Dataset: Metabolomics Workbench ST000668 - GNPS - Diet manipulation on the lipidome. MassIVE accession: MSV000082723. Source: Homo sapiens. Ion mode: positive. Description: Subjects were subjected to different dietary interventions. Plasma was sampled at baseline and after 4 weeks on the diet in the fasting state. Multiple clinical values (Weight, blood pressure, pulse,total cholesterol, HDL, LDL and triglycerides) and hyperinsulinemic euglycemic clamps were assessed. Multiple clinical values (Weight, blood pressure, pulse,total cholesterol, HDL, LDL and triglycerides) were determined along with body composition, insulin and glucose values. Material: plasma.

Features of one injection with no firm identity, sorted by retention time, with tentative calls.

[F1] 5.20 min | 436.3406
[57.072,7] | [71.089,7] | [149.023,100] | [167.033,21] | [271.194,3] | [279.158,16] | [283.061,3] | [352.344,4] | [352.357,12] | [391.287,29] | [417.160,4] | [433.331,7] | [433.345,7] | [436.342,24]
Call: Ion C26H46NO4+, likely [M+NH4]+ of C26H42O4; structure open. Class: Benzene and substituted derivatives. A better scan would help confirm this. Confidence 0.88.
Assigned peaks: 149.023 C8H5O3+; 167.033 C8H7O4+; 279.158 C16H23O4+ loss of C10H23N; 352.357 C23H46NO+ loss of C3O3; 436.342 precursor

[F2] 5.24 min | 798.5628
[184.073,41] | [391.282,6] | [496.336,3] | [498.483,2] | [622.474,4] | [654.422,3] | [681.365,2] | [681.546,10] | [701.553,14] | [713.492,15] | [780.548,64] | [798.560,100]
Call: Ion C44H81NO9P+, likely [M+H]+ of C44H80NO9P; structure open. Class: Glycerophospholipids. Confidence 0.86.
Assigned peaks: 184.073 C5H15NO4P+; 391.282 C24H39O4+; 496.336 C24H51NO7P+; 713.492 C43H70O6P+ loss of CH11NO3; 780.548 C44H79NO8P+ loss of H2O; 798.560 precursor

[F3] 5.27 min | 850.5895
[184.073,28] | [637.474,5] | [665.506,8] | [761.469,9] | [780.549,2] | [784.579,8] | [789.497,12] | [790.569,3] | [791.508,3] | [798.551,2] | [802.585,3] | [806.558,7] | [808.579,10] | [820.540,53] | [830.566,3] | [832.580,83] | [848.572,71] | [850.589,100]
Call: Ion formula probably C48H85NO9P+. This spectrum alone may not be enough to confirm it.

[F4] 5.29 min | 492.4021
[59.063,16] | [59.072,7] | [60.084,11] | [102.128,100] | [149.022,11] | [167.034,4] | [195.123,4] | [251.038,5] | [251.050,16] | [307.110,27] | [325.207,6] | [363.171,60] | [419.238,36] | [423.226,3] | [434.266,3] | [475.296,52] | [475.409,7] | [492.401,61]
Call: Ion formula probably C30H54NO4+. This spectrum alone may not be enough to confirm it.

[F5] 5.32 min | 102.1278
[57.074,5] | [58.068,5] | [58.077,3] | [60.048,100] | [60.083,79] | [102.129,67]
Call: Ion formula probably C6H16N+. Much of the strong signal is not assigned to this ion.

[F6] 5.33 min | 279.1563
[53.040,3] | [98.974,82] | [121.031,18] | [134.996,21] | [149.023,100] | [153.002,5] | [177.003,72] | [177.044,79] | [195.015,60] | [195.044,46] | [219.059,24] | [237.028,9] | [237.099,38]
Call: Ion C16H23O4+, likely [M+H]+ of C16H22O4; structure open. Much of the strong signal is not assigned to this ion.

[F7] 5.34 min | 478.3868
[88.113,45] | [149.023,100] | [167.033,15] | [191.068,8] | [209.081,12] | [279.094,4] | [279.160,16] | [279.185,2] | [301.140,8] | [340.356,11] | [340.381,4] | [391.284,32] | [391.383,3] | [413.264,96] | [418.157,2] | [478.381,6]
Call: Ion formula probably C29H52NO4+. A better scan would help confirm this. Confidence 0.80.
Assigned peaks: 149.023 C8H5O3+; 167.033 C8H7O4+; 209.081 C11H13O4+; 279.160 C16H23O4+ loss of C13H29N; 340.356 C22H46NO+ loss of C7H6O3; 391.284 C24H39O4+ loss of C5H13N

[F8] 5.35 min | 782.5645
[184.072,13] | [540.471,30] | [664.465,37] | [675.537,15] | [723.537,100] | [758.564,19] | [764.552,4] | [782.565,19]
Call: Composition C44H81NO8P+; not identified further.

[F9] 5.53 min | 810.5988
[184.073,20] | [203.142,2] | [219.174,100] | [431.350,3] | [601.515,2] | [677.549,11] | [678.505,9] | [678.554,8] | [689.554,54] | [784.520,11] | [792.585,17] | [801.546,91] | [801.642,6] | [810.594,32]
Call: Ion C46H85NO8P+, likely [M+H]+ of C46H84NO8P; structure open.

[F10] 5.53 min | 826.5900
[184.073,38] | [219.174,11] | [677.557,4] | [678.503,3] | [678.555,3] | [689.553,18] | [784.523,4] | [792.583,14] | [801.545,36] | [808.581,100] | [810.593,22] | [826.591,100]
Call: A weak lead: PC 38:4;O, C46H84NO9P, [M+H]+. A better scan would help confirm this. Confidence 0.66.
Assigned peaks: 184.073 C5H15NO4P+; 219.174 C15H23O+; 808.581 C46H83NO8P+ loss of H2O; 826.591 precursor

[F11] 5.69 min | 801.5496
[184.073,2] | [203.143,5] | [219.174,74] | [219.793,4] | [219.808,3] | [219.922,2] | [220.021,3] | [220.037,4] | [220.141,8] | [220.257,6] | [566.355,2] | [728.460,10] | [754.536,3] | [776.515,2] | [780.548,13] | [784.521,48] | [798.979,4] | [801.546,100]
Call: Tentatively Irganox 3114, CC(C)(C)c1cc(Cn2c(=O)n(Cc3cc(C(C)(C)C)c(O)c(C(C)(C)C)c3)c(=O)n(Cc3cc(C(C)(C)C)c(O)c(C(C)(C)C)c3)c2=O)cc(C(C)(C)C)c1O (C48H69N3O6, [M+NH4]+). Class: Benzene and substituted derivatives. Confidence 0.65.
Ranked candidates for C48H69N3O6 [M+NH4]+: Irganox 3114, CC(C)(C)c1cc(Cn2c(=O)n(Cc3cc(C(C)(C)C)c(O)c(C(C)(C)C)c3)c(=O)n(Cc3cc(C(C)(C)C)c(O)c(C(C)(C)C)c3)c2=O)cc(C(C)(C)C)c1O: 65%; not listed: 35%
Assigned peaks: 203.143 C14H19O+; 219.174 C15H23O+; 728.460 C44H62N3O6+ loss of C4H11N; 784.521 C48H70N3O6+ loss of NH3; 801.546 precursor

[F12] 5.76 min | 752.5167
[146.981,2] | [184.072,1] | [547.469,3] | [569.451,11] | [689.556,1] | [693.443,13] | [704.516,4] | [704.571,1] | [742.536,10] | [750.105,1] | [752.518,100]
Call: Ion C40H76NNaO8P+, likely [M+Na]+ of C40H76NO8P; structure open. Class: Glycerophospholipids. Confidence 0.93.
Assigned peaks: 146.981 C2H5NaO4P+; 693.443 C37H67NaO8P+ loss of C3H9N; 752.518 precursor

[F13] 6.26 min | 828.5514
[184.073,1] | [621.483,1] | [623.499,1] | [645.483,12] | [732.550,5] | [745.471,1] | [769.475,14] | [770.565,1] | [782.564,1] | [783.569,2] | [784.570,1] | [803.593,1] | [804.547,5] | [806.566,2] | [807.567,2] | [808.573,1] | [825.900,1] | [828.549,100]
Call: Likely the lipid PC 38:6 (C46H80NO8P, [M+Na]+). This ion alone may not settle the call. Confidence 0.72.
Assigned peaks: 745.471 C41H71NaO8P+ loss of C5H9N; 769.475 C43H71NaO8P+ loss of C3H9N; 828.549 precursor

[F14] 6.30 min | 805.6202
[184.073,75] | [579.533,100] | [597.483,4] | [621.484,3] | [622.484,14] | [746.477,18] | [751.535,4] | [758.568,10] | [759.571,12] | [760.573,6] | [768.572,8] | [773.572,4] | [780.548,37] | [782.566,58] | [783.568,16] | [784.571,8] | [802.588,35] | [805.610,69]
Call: Ion formula probably C47H86N2O6P+.

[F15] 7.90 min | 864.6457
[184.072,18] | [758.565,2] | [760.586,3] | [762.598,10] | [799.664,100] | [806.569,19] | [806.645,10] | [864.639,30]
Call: Composition C50H91NO8P+; not identified further. A better scan would help confirm this.

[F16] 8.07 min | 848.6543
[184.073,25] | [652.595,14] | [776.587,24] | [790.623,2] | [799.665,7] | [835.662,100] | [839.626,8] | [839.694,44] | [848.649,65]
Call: Ion formula probably C50H91NO7P+. A better scan would help confirm this. Much of the strong signal is not assigned to this ion.

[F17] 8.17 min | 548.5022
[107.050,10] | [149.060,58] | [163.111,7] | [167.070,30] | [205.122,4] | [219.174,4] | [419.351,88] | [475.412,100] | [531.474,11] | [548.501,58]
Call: Likely Irganox 1076, CCCCCCCCCCCCCCCCCCOC(=O)CCc1cc(C(C)(C)C)c(O)c(C(C)(C)C)c1 or a close isomer (C35H62O3, [M+NH4]+). Class: Fatty Acyls. Confidence 0.77.
Ranked candidates for C35H62O3 [M+NH4]+: Irganox 1076, CCCCCCCCCCCCCCCCCCOC(=O)CCc1cc(C(C)(C)C)c(O)c(C(C)(C)C)c1: 77%; octadecyl 3-(2,3-ditert-butyl-4-hydroxyphenyl)propanoate, CCCCCCCCCCCCCCCCCCOC(=O)CCc1ccc(O)c(C(C)(C)C)c1C(C)(C)C: 3%; not listed: 20%
Assigned peaks: 149.060 C9H9O2+; 163.111 C11H15O+; 167.070 C9H11O3+; 419.351 C27H47O3+ loss of C8H19N; 475.412 C31H55O3+ loss of C4H11N; 531.474 C35H63O3+ loss of NH3; 548.501 precursor

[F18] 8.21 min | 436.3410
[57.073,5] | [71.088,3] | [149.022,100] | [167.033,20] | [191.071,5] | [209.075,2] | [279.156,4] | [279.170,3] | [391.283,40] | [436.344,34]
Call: Ion C26H46NO4+, likely [M+NH4]+ of C26H42O4; structure open. Class: Benzene and substituted derivatives. A better scan would help confirm this. Confidence 0.86.
Assigned peaks: 149.022 C8H5O3+; 167.033 C8H7O4+; 391.283 C24H39O4+ loss of C2H7N; 436.344 precursor

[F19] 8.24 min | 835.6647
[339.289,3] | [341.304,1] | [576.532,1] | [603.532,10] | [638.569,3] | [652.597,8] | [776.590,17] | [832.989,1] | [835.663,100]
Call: A weak lead: SM 44:5;O2, C49H92N2O6P, [M]+. Confidence 0.61.
Assigned peaks: 339.289 C21H39O3+; 576.532 C37H70NO3+; 776.590 C46H83NO6P+ loss of C3H9N; 835.663 precursor

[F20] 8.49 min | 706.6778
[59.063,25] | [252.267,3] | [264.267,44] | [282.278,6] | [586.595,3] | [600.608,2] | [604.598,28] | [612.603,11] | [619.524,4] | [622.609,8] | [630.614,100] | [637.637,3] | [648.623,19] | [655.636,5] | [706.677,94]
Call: Ranked ion formulas (unconfirmed): C44H88N3O3+ (score 0.41, explains 74%).

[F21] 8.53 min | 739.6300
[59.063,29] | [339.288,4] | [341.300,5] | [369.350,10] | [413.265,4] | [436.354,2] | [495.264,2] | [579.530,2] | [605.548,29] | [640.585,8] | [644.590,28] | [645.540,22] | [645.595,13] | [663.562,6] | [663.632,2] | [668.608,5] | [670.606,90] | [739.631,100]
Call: Ion formula probably C47H83N2O4+. This ion alone may not settle the call.

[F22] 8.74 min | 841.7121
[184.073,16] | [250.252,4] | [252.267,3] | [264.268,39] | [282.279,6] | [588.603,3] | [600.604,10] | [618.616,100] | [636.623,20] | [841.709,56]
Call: Ion formula probably C49H98N2O6P+. Confidence 0.65.
Assigned peaks: 184.073 C5H15NO4P+; 250.252 C17H32N+; 264.268 C18H34N+; 282.279 C18H36NO+; 600.604 C41H78NO+; 618.616 C41H80NO2+; 841.709 precursor

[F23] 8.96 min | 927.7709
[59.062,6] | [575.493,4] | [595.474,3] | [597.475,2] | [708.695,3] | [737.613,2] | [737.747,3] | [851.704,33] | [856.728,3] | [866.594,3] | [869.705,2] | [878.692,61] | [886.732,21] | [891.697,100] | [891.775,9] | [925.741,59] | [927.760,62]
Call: Ion formula probably C57H103N2O7+. This ion alone may not settle the call. Much of the strong signal is not assigned to this ion.

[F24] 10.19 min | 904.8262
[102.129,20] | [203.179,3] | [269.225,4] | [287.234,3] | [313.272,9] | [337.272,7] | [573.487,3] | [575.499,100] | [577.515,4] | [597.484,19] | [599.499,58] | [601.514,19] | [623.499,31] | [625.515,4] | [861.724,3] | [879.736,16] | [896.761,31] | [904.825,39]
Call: Ion formula probably C57H110NO6+.

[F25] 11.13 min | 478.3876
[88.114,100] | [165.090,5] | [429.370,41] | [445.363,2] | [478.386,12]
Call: Ion formula probably C29H52NO4+. A better scan would help confirm this. Much of the strong signal is not assigned to this ion.
